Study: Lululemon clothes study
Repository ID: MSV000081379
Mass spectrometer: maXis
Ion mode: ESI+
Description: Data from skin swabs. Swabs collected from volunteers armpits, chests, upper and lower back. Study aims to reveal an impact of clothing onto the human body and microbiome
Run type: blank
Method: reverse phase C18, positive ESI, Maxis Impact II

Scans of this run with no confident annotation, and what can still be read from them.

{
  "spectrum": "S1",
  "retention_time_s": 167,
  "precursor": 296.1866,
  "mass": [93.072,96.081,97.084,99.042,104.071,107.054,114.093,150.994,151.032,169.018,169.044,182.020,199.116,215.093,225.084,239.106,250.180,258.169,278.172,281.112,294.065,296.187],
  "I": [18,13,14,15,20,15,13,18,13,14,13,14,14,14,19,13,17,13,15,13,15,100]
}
Tentative composition C16H26NO4+. Much of the strong signal is not assigned to this ion.

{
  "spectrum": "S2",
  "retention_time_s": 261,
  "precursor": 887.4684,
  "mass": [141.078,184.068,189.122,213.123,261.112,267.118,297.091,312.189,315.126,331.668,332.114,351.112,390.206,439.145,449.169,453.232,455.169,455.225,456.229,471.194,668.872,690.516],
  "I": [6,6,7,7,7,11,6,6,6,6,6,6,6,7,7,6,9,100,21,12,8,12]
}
Tentative composition C42H72NaO18+.
Peak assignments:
- 213.123: C13H18NaO+

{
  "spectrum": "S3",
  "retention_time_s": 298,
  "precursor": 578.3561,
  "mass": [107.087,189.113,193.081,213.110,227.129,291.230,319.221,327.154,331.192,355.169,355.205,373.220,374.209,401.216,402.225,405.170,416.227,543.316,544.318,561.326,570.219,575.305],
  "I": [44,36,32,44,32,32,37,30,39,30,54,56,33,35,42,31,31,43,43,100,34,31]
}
Tentative composition C28H52NO11+. A better scan would help confirm this.
Peak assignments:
- 107.087: C8H11+
- 189.113: C9H17O4+
- 213.110: C11H17O4+
- 227.129: C12H19O4+
- 291.230: C19H31O2+
- 373.220: C19H33O7+
- 401.216: C20H33O8+
- 416.227: C20H34NO8+
- 543.316: C28H47O10+ (loss of H2O + NH3)
- 544.318: C27H46NO10+ (loss of CH6O)
- 561.326: C28H49O11+ (loss of NH3)

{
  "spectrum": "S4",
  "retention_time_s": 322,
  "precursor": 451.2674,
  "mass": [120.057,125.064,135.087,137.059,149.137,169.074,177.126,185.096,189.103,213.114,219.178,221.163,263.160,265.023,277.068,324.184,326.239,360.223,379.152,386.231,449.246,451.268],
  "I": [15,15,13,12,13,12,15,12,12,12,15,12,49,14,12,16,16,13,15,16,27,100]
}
No annotation.

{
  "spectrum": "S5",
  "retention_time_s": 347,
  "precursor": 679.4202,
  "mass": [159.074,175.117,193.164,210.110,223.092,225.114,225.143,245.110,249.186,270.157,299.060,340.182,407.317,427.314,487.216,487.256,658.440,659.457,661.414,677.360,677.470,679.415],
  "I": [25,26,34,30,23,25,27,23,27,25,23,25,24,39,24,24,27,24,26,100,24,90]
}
Mass differences fit H2O to 661.414.

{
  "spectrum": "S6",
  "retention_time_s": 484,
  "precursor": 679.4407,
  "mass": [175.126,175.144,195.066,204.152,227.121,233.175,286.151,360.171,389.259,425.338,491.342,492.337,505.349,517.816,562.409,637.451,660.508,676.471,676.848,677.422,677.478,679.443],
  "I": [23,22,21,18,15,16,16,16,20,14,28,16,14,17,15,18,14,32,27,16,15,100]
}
Tentative composition C36H64NaO10+. Another ion of the same compound would help confirm this.
